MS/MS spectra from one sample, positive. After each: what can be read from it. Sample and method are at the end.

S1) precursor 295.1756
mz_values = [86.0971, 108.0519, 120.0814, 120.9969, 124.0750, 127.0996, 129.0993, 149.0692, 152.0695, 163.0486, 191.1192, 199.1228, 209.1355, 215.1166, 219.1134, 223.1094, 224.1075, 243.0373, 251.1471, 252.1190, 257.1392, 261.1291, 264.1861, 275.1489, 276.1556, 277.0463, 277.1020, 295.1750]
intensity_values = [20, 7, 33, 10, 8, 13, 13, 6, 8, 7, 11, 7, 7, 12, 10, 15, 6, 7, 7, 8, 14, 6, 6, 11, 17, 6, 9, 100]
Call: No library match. No confident formula. Small ions: 120.0814 C8H10N+, 86.0971 C5H12N+. Retention time: 92 s.

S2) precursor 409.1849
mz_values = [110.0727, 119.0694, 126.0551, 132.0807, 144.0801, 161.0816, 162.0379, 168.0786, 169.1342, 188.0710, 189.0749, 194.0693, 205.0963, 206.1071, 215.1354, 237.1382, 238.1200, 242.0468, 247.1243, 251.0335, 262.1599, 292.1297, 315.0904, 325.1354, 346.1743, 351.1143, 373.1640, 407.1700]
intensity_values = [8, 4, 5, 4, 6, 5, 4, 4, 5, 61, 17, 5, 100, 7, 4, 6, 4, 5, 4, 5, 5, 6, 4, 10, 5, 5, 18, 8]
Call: Ion formula probably C22H25N4O4+. This scan alone may not settle the call. Estimated probability 0.90. Retention time: 96 s.
Assigned peaks: 119.0694 C5H11O3+; 126.0551 C6H8NO2+; 132.0807 C9H10N+; 144.0801 C10H10N+; 169.1342 C9H17N2O+; 188.0710 C11H10NO2+; 205.0963 C11H13N2O2+; 237.1382 C16H17N2+; 262.1599 C19H20N+; 292.1297 C14H18N3O4+

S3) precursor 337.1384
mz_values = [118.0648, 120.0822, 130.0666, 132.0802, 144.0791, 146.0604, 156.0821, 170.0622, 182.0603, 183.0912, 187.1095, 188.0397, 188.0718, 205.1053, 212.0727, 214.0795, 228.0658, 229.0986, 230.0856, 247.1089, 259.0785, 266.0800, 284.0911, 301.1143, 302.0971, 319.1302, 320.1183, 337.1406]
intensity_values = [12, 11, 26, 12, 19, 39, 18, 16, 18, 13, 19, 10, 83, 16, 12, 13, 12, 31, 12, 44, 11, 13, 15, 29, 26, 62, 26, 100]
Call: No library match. No confident formula. Small ions: 132.0802 C9H10N+, 118.0648 C8H8N+. Retention time: 105 s.

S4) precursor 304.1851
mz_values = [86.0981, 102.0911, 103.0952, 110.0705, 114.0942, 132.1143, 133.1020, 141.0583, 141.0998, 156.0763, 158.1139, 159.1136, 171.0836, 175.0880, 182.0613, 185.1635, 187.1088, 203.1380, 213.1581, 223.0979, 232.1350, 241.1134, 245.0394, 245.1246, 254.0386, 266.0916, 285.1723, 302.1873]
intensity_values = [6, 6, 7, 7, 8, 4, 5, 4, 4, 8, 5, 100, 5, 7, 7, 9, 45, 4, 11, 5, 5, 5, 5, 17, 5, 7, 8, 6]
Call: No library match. No confident formula. Small ions: 156.0763 C6H10N3O2+, 133.1020 C10H13+. Retention time: 107 s.

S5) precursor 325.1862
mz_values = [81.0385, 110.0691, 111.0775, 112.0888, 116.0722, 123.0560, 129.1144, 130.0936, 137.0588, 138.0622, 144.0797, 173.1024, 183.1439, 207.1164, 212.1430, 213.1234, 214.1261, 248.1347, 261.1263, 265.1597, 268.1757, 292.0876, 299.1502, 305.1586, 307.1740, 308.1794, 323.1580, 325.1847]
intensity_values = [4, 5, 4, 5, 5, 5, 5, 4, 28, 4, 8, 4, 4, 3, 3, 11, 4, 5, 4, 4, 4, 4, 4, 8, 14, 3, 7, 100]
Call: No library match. No confident formula. Small ions: 123.0560 C6H7N2O+. Retention time: 122 s.

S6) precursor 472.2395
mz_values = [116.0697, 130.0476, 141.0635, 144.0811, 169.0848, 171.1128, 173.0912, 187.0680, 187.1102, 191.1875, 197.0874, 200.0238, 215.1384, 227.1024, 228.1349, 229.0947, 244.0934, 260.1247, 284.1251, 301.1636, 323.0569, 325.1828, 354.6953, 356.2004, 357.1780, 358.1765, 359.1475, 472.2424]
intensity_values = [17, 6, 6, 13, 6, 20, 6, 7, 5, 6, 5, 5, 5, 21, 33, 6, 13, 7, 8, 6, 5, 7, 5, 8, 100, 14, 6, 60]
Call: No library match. No confident formula. Small ions: 171.1128 C8H15N2O2+, 144.0811 C10H10N+. Retention time: 125 s.

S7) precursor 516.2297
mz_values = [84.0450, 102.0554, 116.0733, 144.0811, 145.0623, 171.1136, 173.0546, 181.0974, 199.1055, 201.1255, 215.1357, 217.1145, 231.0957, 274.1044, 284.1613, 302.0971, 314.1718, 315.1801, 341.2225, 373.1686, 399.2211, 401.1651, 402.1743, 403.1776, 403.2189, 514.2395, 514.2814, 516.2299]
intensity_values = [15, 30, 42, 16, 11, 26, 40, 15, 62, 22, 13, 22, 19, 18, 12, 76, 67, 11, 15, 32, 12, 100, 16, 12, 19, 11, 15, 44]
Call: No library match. No confident formula. Small ions: 144.0811 C10H10N+, 102.0554 C4H8NO2+, 84.0450 C4H6NO+. Retention time: 129 s.

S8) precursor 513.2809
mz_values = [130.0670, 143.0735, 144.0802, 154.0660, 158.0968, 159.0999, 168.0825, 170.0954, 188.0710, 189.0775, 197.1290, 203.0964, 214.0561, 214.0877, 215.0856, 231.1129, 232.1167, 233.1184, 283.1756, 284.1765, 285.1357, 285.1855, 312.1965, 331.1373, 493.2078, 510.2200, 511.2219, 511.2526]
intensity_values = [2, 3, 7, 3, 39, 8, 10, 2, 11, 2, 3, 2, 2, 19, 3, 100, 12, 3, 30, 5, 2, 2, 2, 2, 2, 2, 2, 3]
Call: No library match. No confident formula. Small ions: 158.0968 C11H12N+, 144.0802 C10H10N+. Retention time: 133 s.

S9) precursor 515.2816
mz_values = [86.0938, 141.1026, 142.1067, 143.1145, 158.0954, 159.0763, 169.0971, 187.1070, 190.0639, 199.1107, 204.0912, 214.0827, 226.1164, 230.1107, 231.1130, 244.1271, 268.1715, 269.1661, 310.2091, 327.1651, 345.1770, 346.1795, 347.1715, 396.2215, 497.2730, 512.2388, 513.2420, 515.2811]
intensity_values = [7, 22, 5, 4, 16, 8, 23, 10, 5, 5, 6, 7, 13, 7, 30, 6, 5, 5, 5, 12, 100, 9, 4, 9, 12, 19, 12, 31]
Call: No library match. No confident formula. Small ions: 169.0971 C8H13N2O2+, 159.0763 C6H11N2O3+, 141.1026 C7H13N2O+. Retention time: 137 s.

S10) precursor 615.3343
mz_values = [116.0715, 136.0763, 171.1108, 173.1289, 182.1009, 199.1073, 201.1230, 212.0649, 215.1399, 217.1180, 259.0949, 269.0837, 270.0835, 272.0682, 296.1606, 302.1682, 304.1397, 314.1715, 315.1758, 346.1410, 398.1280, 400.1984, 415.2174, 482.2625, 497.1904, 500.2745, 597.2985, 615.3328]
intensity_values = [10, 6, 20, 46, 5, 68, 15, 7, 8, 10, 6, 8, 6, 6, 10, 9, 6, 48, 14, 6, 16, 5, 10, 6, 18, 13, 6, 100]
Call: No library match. No confident formula. Small ions: 173.1289 C8H17N2O2+, 136.0763 C8H10NO+. Retention time: 138 s.

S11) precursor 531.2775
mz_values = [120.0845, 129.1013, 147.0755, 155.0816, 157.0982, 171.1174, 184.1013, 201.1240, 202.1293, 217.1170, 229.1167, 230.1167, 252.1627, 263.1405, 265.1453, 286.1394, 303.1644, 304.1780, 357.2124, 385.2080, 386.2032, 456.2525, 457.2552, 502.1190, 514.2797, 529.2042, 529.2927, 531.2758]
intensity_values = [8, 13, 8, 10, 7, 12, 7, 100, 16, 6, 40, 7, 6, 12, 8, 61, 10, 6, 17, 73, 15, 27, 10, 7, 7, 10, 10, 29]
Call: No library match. No confident formula. Small ions: 171.1174 C13H15+, 155.0816 C7H11N2O2+. Retention time: 139 s.

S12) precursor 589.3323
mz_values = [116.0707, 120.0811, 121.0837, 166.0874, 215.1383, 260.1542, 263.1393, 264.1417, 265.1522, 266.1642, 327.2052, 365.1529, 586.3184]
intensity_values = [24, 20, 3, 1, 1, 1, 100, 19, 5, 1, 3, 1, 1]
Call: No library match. No confident formula. Small ions: 120.0811 C8H10N+, 116.0707 C5H10NO2+. Retention time: 142 s.

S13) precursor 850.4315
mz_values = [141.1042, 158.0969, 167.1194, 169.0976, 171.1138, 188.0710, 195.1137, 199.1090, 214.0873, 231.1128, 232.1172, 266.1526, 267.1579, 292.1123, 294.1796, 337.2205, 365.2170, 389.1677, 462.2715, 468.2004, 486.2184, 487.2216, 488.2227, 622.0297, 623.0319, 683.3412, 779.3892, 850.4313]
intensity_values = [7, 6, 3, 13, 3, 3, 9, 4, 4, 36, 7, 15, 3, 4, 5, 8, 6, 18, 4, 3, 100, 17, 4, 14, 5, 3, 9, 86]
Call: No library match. No confident formula. Small ions: 169.0976 C8H13N2O2+, 158.0969 C11H12N+. Retention time: 145 s.

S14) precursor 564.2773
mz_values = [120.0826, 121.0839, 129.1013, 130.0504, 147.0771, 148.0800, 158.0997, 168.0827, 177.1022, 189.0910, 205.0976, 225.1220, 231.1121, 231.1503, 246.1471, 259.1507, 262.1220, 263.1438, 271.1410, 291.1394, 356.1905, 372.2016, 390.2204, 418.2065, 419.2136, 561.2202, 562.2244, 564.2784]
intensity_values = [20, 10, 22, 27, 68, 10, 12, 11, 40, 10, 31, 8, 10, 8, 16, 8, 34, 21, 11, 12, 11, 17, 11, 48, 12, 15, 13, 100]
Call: Ion formula probably C25H38N7O8+. Estimated probability 0.59. Retention time: 146 s.
Assigned peaks: 130.0504 C5H8NO3+; 147.0771 C5H11N2O3+; 177.1022 C10H13N2O+; 189.0910 C12H13O2+; 205.0976 C11H13N2O2+; 225.1220 C9H15N5O2+•; 231.1121 C13H15N2O2+; 231.1503 C14H19N2O+; 246.1471 C11H16N7+; 259.1507 C9H19N6O3+; 262.1220 C18H16NO+; 263.1438 C19H19O+; 271.1410 C11H19N4O4+; 291.1394 C20H19O2+; 419.2136 C17H31N4O8+; 564.2784 C25H38N7O8+ precursor

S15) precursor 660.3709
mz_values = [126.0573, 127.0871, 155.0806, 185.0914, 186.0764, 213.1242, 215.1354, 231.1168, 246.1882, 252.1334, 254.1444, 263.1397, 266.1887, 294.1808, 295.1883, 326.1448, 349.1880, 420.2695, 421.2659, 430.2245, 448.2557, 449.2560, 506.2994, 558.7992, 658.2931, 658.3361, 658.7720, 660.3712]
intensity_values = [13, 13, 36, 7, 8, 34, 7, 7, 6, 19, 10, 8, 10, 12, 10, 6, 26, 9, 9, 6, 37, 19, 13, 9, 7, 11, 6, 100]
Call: Likely formula C32H49N7O8 ([M+H]+, ion C32H50N7O8+). This scan alone may not settle the call. Estimated probability 0.89. Retention time: 147 s.
Assigned peaks: 127.0871 C6H11N2O+; 185.0914 C8H13N2O3+; 186.0764 C8H12NO4+; 213.1242 C10H17N2O3+; 231.1168 C18H15+; 252.1334 C12H18N3O3+; 263.1397 C14H19N2O3+; 266.1887 C16H26O3+•; 294.1808 C15H24N3O3+; 295.1883 C13H23N6O2+; 326.1448 C13H20N5O5+; 349.1880 C17H25N4O4+; 430.2245 C24H32NO6+; 448.2557 C22H34N5O5+; 449.2560 C26H33N4O3+; 660.3712 C32H50N7O8+ precursor
Ranked candidates for C32H49N7O8 [M+H]+: CC(C)C(NC(=O)C1CCCN1C(=O)C1CCCN1C(=O)C1CCCN1C(=O)CN)C(=O)N1CCCC1C(=O)N1CCCC1C(=O)O (in silico) (12%); something else (88%)

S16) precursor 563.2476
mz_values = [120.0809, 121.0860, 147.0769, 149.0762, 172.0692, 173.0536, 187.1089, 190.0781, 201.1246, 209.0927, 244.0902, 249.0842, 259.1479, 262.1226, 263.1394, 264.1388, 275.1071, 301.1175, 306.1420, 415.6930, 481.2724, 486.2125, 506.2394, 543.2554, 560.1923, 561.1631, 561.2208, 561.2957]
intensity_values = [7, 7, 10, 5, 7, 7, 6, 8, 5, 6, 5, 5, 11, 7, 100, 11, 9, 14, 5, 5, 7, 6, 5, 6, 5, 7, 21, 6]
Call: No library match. No confident formula. Small ions: 147.0769 C5H11N2O3+, 121.0860 C5H13O3+, 120.0809 C8H10N+. Retention time: 149 s.

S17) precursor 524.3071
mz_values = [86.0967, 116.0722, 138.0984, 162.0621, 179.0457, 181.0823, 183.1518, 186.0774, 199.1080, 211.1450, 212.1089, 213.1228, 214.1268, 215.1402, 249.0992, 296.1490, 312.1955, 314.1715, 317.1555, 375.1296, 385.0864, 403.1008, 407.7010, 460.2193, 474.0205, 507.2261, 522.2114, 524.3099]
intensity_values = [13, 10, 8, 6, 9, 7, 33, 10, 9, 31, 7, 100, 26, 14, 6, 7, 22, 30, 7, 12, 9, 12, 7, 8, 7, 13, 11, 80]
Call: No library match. No confident formula. Small ions: 86.0967 C5H12N+. Retention time: 154 s.

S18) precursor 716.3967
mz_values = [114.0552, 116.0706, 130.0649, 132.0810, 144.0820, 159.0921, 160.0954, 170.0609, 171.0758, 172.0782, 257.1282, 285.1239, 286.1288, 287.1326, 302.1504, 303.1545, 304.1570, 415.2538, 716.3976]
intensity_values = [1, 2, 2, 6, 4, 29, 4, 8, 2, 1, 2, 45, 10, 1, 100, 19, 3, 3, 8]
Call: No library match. No confident formula. Small ions: 159.0921 C10H11N2+, 132.0810 C9H10N+. Retention time: 157 s.

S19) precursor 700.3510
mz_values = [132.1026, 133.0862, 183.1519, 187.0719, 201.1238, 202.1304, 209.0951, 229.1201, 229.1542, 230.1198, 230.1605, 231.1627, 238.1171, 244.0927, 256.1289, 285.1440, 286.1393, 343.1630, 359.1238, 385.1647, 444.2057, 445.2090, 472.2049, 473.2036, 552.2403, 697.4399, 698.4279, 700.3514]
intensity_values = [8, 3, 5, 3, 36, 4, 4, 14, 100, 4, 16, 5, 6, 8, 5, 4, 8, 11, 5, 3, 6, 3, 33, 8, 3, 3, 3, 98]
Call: Ion formula probably C30H50N7O12+. Estimated probability 0.69. Retention time: 171 s.
Assigned peaks: 132.1026 C6H14NO2+; 201.1238 C9H17N2O3+; 229.1201 C11H13N6+; 229.1542 C11H21N2O3+; 244.0927 C9H14N3O5+; 256.1289 C11H18N3O4+; 285.1440 C13H21N2O5+; 286.1393 C12H20N3O5+; 472.2049 C19H30N5O9+; 473.2036 C22H33O11+; 700.3514 C30H50N7O12+ precursor

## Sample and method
Organism: Homo sapiens
MS platform: maXis
Study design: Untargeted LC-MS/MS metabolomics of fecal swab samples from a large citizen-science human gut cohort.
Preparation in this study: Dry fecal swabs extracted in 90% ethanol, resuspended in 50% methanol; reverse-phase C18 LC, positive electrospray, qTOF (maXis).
Material: feces
Clinical group: unhealthy (not otherwise specified)
Extract: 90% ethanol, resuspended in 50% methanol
Dataset: AmericanGut3K dataset
